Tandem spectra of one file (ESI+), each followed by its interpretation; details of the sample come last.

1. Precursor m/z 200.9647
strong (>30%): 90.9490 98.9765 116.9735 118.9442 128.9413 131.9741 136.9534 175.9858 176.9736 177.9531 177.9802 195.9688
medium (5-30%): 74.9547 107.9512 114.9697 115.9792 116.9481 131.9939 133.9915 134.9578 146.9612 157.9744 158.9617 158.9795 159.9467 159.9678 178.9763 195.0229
Reads as inorganic or metal-containing ion. Confidence 0.80. It comes off at 15.0 min.

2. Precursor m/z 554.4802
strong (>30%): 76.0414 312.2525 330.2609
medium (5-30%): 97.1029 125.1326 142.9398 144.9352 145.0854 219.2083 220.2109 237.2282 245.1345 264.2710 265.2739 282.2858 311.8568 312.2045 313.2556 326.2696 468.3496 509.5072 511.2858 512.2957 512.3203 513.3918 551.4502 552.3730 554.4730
The ion is C33H64NO5+. A better scan would help confirm this. It comes off at 13.5 min.

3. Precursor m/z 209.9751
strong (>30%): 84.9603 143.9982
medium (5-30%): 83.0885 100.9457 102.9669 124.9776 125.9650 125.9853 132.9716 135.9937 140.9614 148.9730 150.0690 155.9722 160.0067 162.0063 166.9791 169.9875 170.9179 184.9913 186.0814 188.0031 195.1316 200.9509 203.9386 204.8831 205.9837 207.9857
Reads as inorganic or metal-containing ion. Confidence 0.65. It comes off at 15.0 min.

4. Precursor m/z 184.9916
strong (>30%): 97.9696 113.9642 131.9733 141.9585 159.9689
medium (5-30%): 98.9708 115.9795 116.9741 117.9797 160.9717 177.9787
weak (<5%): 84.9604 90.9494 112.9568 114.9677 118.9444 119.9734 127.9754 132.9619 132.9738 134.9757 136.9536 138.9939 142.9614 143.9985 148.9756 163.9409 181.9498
Reads as inorganic or metal-containing ion. Confidence 0.80. It comes off at 15.0 min.

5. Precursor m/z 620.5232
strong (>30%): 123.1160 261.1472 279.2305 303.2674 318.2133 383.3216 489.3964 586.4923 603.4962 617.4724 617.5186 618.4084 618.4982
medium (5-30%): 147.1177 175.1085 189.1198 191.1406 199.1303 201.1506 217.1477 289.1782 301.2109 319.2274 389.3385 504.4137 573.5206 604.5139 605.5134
Tentative composition C38H70NO5+. Another ion of the same compound would help confirm this. It comes off at 12.8 min.

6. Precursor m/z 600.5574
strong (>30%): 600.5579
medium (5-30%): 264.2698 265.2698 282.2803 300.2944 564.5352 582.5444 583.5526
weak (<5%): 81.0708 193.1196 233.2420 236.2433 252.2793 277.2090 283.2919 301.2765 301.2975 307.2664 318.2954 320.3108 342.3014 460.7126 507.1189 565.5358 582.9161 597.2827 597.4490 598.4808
Ion C36H74NO5+, likely [M+H]+ of C36H73NO5; structure open. Confidence 0.80. It comes off at 13.7 min.
Assigned peaks: 81.0708 = C6H9+; 264.2698 = C18H34N+; 282.2803 = C18H36NO+; 342.3014 = C20H40NO3+; 564.5352 = C36H70NO3+ (2 H2O lost); 582.5444 = C36H72NO4+ (H2O lost); 600.5579 = C36H74NO5+ precursor

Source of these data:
Organism: Mus musculus
Mass spectrometer: maXis
Preparation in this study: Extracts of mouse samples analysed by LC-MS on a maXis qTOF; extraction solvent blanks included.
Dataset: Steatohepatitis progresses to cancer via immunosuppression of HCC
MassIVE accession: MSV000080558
